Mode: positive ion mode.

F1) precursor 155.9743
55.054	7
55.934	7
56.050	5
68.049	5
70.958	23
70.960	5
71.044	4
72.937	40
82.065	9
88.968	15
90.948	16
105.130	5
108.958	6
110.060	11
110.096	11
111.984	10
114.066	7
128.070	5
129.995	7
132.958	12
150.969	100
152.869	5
Reads as inorganic or metal-containing ion. Estimated probability 0.80. RT = 2.7 min

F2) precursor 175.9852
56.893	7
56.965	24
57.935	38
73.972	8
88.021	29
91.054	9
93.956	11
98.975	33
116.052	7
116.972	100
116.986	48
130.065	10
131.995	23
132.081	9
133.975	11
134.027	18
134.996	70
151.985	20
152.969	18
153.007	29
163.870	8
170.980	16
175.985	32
Reads as inorganic or metal-containing ion. Estimated probability 0.80. RT = 3.1 min

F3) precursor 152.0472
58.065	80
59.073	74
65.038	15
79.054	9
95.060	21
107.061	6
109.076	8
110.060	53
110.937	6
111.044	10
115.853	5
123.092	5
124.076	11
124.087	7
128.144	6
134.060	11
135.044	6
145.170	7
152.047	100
Small ions: 111.044 C6H7O2+, 79.054 C6H7+, 58.065 C3H8N+. Formula: undetermined. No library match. RT = 3.1 min

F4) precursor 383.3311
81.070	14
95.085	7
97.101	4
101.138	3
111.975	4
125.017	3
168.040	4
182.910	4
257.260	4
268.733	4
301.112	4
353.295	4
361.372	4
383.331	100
Tentative composition C27H43O+. RT = 3.2 min

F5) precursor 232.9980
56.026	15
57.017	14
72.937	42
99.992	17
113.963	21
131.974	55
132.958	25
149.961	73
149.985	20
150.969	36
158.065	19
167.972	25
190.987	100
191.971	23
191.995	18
Reads as inorganic or metal-containing ion. Estimated probability 0.80. RT = 3.2 min

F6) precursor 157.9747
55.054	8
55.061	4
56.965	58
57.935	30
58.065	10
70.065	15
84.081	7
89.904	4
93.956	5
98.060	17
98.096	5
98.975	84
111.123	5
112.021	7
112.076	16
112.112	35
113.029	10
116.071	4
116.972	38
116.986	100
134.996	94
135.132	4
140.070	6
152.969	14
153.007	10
Formula: undetermined. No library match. RT = 3.3 min

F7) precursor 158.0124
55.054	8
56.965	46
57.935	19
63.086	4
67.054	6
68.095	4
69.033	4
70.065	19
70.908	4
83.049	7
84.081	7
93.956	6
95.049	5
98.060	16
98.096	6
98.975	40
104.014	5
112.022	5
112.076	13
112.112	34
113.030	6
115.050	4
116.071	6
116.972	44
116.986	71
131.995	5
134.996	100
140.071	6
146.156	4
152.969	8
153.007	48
Reads as calcium adduct ion (CaC4H8NO3+). Estimated probability 0.71. RT = 3.3 min

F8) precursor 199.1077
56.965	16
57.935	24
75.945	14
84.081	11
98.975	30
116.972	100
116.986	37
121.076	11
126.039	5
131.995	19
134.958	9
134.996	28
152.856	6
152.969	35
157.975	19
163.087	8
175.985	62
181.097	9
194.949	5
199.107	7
Tentative composition C9H15N2O3+. Possibly formed in the source. Much of the strong signal is not assigned to this ion. RT = 3.4 min

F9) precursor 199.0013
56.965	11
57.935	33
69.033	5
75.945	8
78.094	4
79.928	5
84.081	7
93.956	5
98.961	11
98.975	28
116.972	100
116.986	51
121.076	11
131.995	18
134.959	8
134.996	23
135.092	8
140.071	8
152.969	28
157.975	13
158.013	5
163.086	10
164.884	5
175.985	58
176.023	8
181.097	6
Reads as inorganic or metal-containing ion. Estimated probability 0.80. RT = 3.6 min

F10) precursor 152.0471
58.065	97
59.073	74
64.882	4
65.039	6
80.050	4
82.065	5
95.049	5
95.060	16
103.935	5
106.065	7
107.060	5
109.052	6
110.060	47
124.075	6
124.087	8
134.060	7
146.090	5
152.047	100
Small ions: 95.049 C6H7O+, 58.065 C3H8N+. Formula: undetermined. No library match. RT = 3.7 min

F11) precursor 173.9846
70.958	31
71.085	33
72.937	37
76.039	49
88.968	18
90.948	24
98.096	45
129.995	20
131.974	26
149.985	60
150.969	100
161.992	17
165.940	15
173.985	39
Reads as inorganic or metal-containing ion. Estimated probability 0.80. RT = 3.8 min

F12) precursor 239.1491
60.899	14
87.041	16
89.060	100	C4H9O2+
100.084	17
133.086	39	C6H13O3+
134.097	39
142.921	15
[M+H]+ of C10H22O6; best candidate, uncertain: pentaethylene glycol, OCCOCCOCCOCCOCCO. Estimated probability 0.57. RT = 4.0 min.
Candidates for C10H22O6 [M+H]+, with the chance of each: pentaethylene glycol, OCCOCCOCCOCCOCCO 0.57; none of these 0.43

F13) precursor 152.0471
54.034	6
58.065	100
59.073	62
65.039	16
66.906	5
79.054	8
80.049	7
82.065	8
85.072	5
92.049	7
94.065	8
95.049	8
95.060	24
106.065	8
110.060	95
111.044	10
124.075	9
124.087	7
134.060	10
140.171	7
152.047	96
Small ions: 111.044 C6H7O2+, 95.049 C6H7O+, 80.049 C5H6N+, 79.054 C6H7+, 58.065 C3H8N+, 54.034 C3H4N+. Formula: undetermined. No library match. RT = 4.0 min

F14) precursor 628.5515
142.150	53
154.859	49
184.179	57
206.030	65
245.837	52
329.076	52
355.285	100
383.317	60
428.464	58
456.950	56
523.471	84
Tentative composition C37H74NO6+. RT = 4.1 min

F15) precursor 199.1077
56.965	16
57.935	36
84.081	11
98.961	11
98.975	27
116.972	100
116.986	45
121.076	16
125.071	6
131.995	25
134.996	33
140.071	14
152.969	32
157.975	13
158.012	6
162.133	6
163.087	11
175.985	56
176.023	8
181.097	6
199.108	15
Tentative composition C9H15N2O3+. The call may need more than this one scan. Much of the strong signal is not assigned to this ion. RT = 4.1 min

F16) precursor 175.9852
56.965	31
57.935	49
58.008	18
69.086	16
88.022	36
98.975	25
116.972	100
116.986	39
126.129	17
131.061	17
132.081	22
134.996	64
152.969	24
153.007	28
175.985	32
Reads as inorganic or metal-containing ion. Estimated probability 0.80. RT = 4.2 min

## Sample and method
MS platform: Orbitrap Fusion Lumos
Run type: blank
Method: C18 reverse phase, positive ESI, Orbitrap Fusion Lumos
Dataset: Bile salt hydrolase Inhibitor (GR-7) and Cholic acid (CA)/Deoxycholic Acid (DCA) treated Bifidobacterium Samples
MassIVE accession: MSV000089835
